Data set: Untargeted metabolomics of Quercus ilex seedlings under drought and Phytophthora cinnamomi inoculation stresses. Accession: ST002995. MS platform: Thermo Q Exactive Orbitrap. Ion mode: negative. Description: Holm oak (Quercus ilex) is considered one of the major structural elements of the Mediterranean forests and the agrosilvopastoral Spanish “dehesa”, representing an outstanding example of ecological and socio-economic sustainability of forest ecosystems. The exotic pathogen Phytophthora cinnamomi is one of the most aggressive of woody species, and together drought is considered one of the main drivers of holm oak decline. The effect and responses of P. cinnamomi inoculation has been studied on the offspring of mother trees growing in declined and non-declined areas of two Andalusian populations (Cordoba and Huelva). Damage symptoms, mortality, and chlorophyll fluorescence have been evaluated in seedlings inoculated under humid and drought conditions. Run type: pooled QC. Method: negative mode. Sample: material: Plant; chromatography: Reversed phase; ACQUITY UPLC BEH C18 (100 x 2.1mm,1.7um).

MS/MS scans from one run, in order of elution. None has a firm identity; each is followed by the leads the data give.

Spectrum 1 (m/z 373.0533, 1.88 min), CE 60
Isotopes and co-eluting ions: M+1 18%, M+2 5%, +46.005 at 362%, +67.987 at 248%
large [>40%]: 125.0243 [C6H5O3-] 137.0240 [C7H5O3-]
medium [10-40%]: 57.0344 [C3H5O-] 81.0346 [C5H5O-] 83.0136 [C4H3O2-] 109.0293 [C6H5O2-] 111.0450 [C6H7O2-] 123.0087 139.0404 [C7H7O3-] 164.0116 165.0191 [C8H5O4-] 167.0354 [C8H7O4-] 179.0357 [C9H7O4- (C7H7NaO5 lost)] 305.0665 [C15H13O7- (CHNaO2 lost)]
Assignment: Likely Epigallocatechin, Oc1cc(O)c2c(c1)OC(c1cc(O)c(O)c(O)c1)C(O)C2 (C15H14O7, [M-H+HCOONa]-). Another ion of the same compound would help confirm this.

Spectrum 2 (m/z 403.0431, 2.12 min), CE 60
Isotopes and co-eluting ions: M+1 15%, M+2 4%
large [>40%]: 78.9591 [O3P-] 96.9696 [H2O4P-]
medium [10-40%]: 96.9603 125.0243 [C6H5O3-] 137.0243 [C7H5O3-] 305.0667 [C15H13O7- (H3PO4 lost)]
small [<10%]: 109.0294 [C6H5O2-] 139.0401 [C7H7O3-] 165.0194 [C8H5O4-] 167.0355 [C8H7O4-] 179.0354 [C9H7O4-] 219.0669 [C12H11O4- (C3H5O7P lost)]
Assignment: Ion C15H16O11P-, likely [M-H]- of C15H17O11P; structure open.

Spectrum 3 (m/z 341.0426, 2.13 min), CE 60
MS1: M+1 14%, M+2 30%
large [>40%]: 125.0244 [C6H5O3-] 305.0668 [C15H13O7- (HCl lost)]
medium [10-40%]: 57.0346 [C3H5O-] 81.0347 [C5H5O-] 97.0294 [C5H5O2-] 109.0295 [C6H5O2-] 111.0452 [C6H7O2-] 123.0090 137.0244 [C7H5O3-] 139.0401 [C7H7O3-] 165.0193 [C8H5O4- (C7H9ClO3 lost)] 167.0350 [C8H7O4- (C7H7ClO3 lost)] 179.0352 [C9H7O4- (C6H7ClO3 lost)] 219.0662 [C12H11O4- (C3H3ClO3 lost)]
Assignment: [M+Cl]- of C15H14O7; probably Epigallocatechin, Oc1cc(O)c2c(c1)OC(c1cc(O)c(O)c(O)c1)C(O)C2 or a near isomer.
Structure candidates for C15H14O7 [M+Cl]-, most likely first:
  Epigallocatechin, Oc1cc(O)c2c(c1)OC(c1cc(O)c(O)c(O)c1)C(O)C2, p=49%
  Oc1cc(O)c2c(c1)OC(c1ccc(O)c(O)c1O)C(O)C2, p=7%
  Oc1cc(O)c(C2Oc3cc(O)cc(O)c3CC2O)c(O)c1, p=6%
  1,3-bis(2,4,6-trihydroxyphenyl)propan-2-one, O=C(Cc1c(O)cc(O)cc1O)Cc1c(O)cc(O)cc1O, p=4%
  not listed, p=34%

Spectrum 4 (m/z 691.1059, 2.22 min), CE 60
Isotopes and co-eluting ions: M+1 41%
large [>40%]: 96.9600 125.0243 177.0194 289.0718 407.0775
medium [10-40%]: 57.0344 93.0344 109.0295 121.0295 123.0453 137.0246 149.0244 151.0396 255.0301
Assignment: Low-mass fragments fit 151.0396 C8H7O3-, 125.0243 C6H5O3-, 123.0453 C7H7O2-, 109.0295 C6H5O2-, 93.0344 C6H5O-, 57.0344 C3H5O-. Often a marker: 93.0344 (phenolate); isomers are possible.

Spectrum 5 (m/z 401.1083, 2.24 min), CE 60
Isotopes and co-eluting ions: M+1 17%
large [>40%]: 87.0088 [C3H3O3-] 151.0041 401.1092 [C17H21O11- precursor]
medium [10-40%]: 71.0137 [C3H3O2-] 73.0294 [C3H5O2-] 78.9590 85.0296 [C4H5O2-] 123.0090 166.0276 [C8H6O4-•] 181.0508 [C9H9O4-] 191.0372 273.8735
small [<10%]: 96.9600 96.9700
Assignment: Ion formula probably C17H21O11-.
Structure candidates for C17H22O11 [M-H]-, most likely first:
  COc1cc(C2OC3OC(C(=O)O)C(O)C(O)C3OC2CO)cc(OC)c1O (in silico), p=6%
  COc1cc(C2OC3C(OC2CO)OC(C(=O)O)C(O)C3O)cc(OC)c1O (in silico), p=5%
  not listed, p=89%

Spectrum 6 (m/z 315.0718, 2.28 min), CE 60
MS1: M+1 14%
large [>40%]: 78.9591 96.9696 108.0217 [C6H4O2-•]
medium [10-40%]: 109.0296 [C6H5O2-] 152.0116 [C7H4O4-•] 153.0193 [C7H5O4- (C6H10O5 lost)] 315.0721 [C13H15O9- precursor]
small [<10%]: 198.9188
Assignment: [M-H]- of C13H16O9; a weak lead is gentisic acid 5-O-beta-glucoside, O=C(O)c1cc(OC2OC(CO)C(O)C(O)C2O)ccc1O or something close to it. Likely class: Organooxygen compounds.
Structure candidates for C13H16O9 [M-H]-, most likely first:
  gentisic acid 5-O-beta-glucoside, O=C(O)c1cc(OC2OC(CO)C(O)C(O)C2O)ccc1O, p=7%
  2,5-dihydroxybenzoic acid 2-O-glucoside, O=C(O)c1cc(O)ccc1OC1OC(CO)C(O)C(O)C1O, p=5%
  not listed, p=88%

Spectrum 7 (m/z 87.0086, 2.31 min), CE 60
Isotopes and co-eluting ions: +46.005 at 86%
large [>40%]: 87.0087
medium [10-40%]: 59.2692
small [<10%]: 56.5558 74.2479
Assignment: Composition C3H3O3-; not identified further. May be an in-source fragment.

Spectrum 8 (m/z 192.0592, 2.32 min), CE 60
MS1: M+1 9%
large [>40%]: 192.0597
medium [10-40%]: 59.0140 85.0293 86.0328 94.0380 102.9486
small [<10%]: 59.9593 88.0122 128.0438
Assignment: Composition C7H11O6-; not identified further. What was isolated is the M+1 isotope of that ion.

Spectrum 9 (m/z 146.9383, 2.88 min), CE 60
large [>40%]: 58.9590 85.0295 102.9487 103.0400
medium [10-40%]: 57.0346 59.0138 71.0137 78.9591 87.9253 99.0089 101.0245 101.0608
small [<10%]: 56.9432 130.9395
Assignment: Neutral losses: CO2 to 102.9487. The spectrum may be mixed.

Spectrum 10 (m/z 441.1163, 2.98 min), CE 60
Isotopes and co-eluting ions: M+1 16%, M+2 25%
large [>40%]: 60.0430 78.9589 [CClO2-] 90.0896 96.9697 [CH2ClO3-] 140.9862 141.9086 165.0190 [C8H5O4-] 179.0348 [C9H7O4-] 206.9922 [C3H8ClO8-] 242.0454 259.9103 303.6911
medium [10-40%]: 58.9099
Assignment: Ion C17H26ClO11-, likely [M+Cl]- of C17H26O11; structure open. Another ion of the same compound would help confirm this.

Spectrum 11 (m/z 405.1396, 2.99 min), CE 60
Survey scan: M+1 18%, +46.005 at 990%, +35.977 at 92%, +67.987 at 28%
large [>40%]: 165.0196 [C8H5O4-] 179.0351 [C9H7O4-] 195.0664 [C10H11O4-]
medium [10-40%]: 78.9589 108.0218 [C6H4O2-•] 121.0298 [C7H5O2-] 136.0165 [C7H4O3-•] 137.0244 [C7H5O3-] 164.0114 177.0194 [C9H5O4-] 180.0429 [C9H8O4-•] 194.0580 [C10H10O4-•] 225.0769 [C11H13O5- (C6H12O6 lost)]
small [<10%]: 151.0398 [C8H7O3-]
Assignment: [M-H]- of C17H26O11; a weak lead is COc1cc(C(O)C(O)CO)cc(OC)c1OC1OC(CO)C(O)C(O)C1O or something close to it.
Structure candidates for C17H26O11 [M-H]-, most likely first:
  COc1cc(C(O)C(O)CO)cc(OC)c1OC1OC(CO)C(O)C(O)C1O, p=21%
  COc1cc(C(O)C(CO)OC2OC(CO)C(O)C(O)C2O)cc(OC)c1O, p=4%
  not listed, p=75%

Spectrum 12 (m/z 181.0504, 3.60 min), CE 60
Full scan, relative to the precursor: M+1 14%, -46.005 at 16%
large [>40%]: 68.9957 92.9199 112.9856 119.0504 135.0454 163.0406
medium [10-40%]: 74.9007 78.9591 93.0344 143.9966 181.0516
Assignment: Composition C9H9O4-; not identified further.

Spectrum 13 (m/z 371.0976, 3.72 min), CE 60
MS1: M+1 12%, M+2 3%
large [>40%]: 119.0501 [C8H7O-] 163.0401 [C9H7O3-]
small [<10%]: 78.9591
Assignment: Ion C16H19O10-, likely [M-H]- of C16H20O10; structure open.
Structure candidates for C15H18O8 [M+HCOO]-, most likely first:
  O=C(O)C=Cc1ccccc1OC1OC(CO)C(O)C(O)C1O, p=16%
  Coumaroyl Hexoside, O=C(C=Cc1ccc(O)cc1)OC1OC(CO)C(O)C(O)C1O, p=15%
  O=C(O)C=Cc1ccc(OC2OC(CO)C(O)C(O)C2O)cc1, p=6%
  O=C(O)C=Cc1ccc(OC2C(CO)OC(O)C(O)C2O)cc1, p=3%
  not listed, p=60%

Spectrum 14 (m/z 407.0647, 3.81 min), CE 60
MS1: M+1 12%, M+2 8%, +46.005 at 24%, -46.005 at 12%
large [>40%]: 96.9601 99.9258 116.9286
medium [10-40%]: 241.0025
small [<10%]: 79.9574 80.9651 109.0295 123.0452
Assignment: Composition C15H19O11S-; not identified further. Some main peaks are unassigned, so the spectrum may be mixed.

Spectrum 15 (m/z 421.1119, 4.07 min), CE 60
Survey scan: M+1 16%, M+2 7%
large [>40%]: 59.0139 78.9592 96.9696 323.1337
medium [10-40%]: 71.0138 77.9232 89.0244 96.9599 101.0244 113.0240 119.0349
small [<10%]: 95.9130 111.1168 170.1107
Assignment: Low-mass fragments fit 119.0349 C4H7O4-, 113.0240 C5H5O3-, 101.0244 C4H5O3-, 89.0244 C3H5O3-, 71.0138 C3H3O2-, 59.0139 C2H3O2-. Often a marker: 89.0244 (lactate); isomers are possible. Tentative formulas, best first: C14H22N4O9P- (83% of fragment height).

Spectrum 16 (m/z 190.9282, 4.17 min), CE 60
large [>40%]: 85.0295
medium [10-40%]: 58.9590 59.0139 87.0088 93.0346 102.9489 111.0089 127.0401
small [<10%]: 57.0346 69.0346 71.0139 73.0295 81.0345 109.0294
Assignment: Likely inorganic or metal-containing ion. This scan alone may not settle the call. The spectrum may be mixed.

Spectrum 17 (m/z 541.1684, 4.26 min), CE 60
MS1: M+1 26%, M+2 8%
large [>40%]: 78.9591 [O3P-] 96.9697 [H2O4P-] 443.1932 [C21H31O10- (H3PO4 lost)]
medium [10-40%]: 59.0138 [C2H3O2-]
small [<10%]: 85.0291 [C4H5O2-] 89.0247 [C3H5O3-] 101.0247 [C4H5O3-] 127.9708 198.0085 198.0271 453.7916
Assignment: Ion formula probably C21H34O14P-.

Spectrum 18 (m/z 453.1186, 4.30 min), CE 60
large [>40%]: 247.0247 [C12H7O6-]
medium [10-40%]: 109.0293 [C6H5O2-] 119.0502 [C8H7O-] 190.0273 [C10H6O4-•] 246.0166 289.0724 [C15H13O6- (C9H8O3 lost)]
small [<10%]: 123.0450 [C7H7O2-] 145.0296 [C9H5O2-] 191.0350 [C10H7O4-] 203.0715 [C12H11O3-] 217.0138 218.0222 245.0818 [C14H13O4-] 315.0870 [C17H15O6- (C7H6O3 lost)]
Assignment: Ion C24H21O9-, likely [M-H]- of C24H22O9; structure open. The spectrum may be mixed.

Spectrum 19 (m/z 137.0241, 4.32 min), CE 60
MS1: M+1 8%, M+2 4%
large [>40%]: 93.0346 [C6H5O- (CO2 lost)] 137.0244 [C7H5O3- precursor]
medium [10-40%]: 108.0219 [C6H4O2-•]
small [<10%]: 74.9908 81.0345 [C5H5O- (C2O2 lost)] 83.0139 [C4H3O2- (C3H2O lost)] 91.0192 109.0301 [C6H5O2- (CO lost)]
Assignment: Composition C7H5O3-; not identified further. Likely class: Benzene and substituted derivatives. This scan alone may not settle the call.

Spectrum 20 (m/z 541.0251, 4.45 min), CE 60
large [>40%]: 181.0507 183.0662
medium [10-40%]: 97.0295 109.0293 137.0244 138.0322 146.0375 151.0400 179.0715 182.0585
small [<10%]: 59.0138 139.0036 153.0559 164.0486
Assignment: Low-mass fragments fit 153.0559 C8H9O3-, 109.0293 C6H5O2-, 97.0295 C5H5O2-, 59.0138 C2H3O2-. The spectrum may be mixed.

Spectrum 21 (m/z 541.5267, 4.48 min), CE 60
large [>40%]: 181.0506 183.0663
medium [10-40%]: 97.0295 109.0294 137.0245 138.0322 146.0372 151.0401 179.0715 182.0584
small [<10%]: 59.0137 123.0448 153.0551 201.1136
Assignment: Low-mass fragments fit 123.0448 C7H7O2-, 109.0294 C6H5O2-, 97.0295 C5H5O2-, 59.0137 C2H3O2-. The spectrum may be mixed.

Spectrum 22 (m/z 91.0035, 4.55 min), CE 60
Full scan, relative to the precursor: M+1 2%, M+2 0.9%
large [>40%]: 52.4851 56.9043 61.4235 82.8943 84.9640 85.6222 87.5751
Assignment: Ion formula probably C2H3O4-. Some main peaks are unassigned, so the spectrum may be mixed.

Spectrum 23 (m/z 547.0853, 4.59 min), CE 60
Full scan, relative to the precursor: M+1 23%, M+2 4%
large [>40%]: 125.0243 [C6H5O3-] 259.0609 [C14H11O5-] 269.0457 [C15H9O5-] 287.0563 [C15H11O6-]
medium [10-40%]: 57.0345 [C3H5O-] 78.9590 [CClO2-] 83.0139 [C4H3O2-] 96.9599 96.9696 [CH2ClO3-] 151.0041 153.0192 [C7H5O4-] 449.1095 [C21H21O11- (CH3ClO3 lost)]
small [<10%]: 107.0139 152.0115
Assignment: Ion formula probably C22H24ClO14-. Another ion of the same compound would help confirm this.

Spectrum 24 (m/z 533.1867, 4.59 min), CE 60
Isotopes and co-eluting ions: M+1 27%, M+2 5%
large [>40%]: 57.0346 [C3H5O-] 59.0139 [C2H3O2-] 71.0138 [C3H3O2-] 78.9591 89.0244 [C3H5O3-] 96.9697
medium [10-40%]: 101.0243 [C4H5O3-] 121.0297 [C7H5O2-] 125.0245 [C6H5O3-] 137.0250 [C7H5O3-] 178.0637 [C10H10O3-•] 193.0869 [C11H13O3-]
small [<10%]: 131.0348 [C5H7O4-] 149.0461 [C5H9O5-]
Assignment: Ion C23H33O14-, likely [M+HCOO]- of C22H32O12; structure open. Likely class: Organooxygen compounds.

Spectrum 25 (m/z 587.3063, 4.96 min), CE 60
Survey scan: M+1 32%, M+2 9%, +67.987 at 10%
large [>40%]: 59.0139 [C2H3O2-] 201.1134 [C10H17O4-]
small [<10%]: 106.1118 128.0609 387.2229 [C16H35O10-] 392.1321 483.8694 582.5264
Assignment: Ion formula probably C29H47O12-.

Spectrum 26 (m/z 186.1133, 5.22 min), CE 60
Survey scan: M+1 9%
large [>40%]: 125.0972 [C8H13O- (CH3NO2 lost)] 186.1136 [C9H16NO3- precursor]
medium [10-40%]: 97.0658 [C6H9O- (C3H7NO2 lost)]
small [<10%]: 57.0345 [C3H5O- (C6H11NO2 lost)] 123.0818 [C8H11O- (CH5NO2 lost)] 142.1237 [C8H16NO- (CO2 lost)]
Assignment: [M-H]- of C9H17NO3; best candidate, uncertain: 9-amino-9-oxononanoic acid, NC(=O)CCCCCCCC(=O)O.
Structure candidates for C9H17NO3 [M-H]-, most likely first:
  9-amino-9-oxononanoic acid, NC(=O)CCCCCCCC(=O)O, p=60%
  8-amino-2-methyl-8-oxooctanoic acid, CC(CCCCCC(N)=O)C(=O)O, p=4%
  not listed, p=36%

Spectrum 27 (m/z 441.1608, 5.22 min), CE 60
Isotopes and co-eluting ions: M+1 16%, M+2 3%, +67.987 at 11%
large [>40%]: 59.0139 [C2H3O2-]
medium [10-40%]: 68.9957 78.9590 109.0300 [C6H5O2-] 123.0457 [C7H7O2-] 139.0407 [C7H7O3-] 223.0827 [C8H15O7-] 289.0720
small [<10%]: 102.9548 112.8659 125.0246 [C6H5O3-]
Assignment: Ion formula probably C17H29O13-.

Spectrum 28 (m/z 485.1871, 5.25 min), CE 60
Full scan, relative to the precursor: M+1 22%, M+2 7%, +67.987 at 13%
large [>40%]: 59.0139 [C2H3O2-]
medium [10-40%]: 71.0137 [C3H3O2-] 78.9589 249.0984 [C10H17O7-] 267.1082 [C10H19O8-]
small [<10%]: 73.0294 [C3H5O2-] 85.0296 [C4H5O2-] 96.9697 101.0247 [C4H5O3-] 105.0557 [C4H9O3-] 113.0251 [C5H5O3-] 161.0457 [C6H9O5-]
Assignment: Ion formula probably C19H33O14-.

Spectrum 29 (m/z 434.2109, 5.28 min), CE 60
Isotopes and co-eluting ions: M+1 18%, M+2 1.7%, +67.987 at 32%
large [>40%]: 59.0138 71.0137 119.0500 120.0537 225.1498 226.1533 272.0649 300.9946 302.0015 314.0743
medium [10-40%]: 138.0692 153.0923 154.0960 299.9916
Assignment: Composition C20H33O10-; not identified further. What was isolated is the M+1 isotope of that ion.
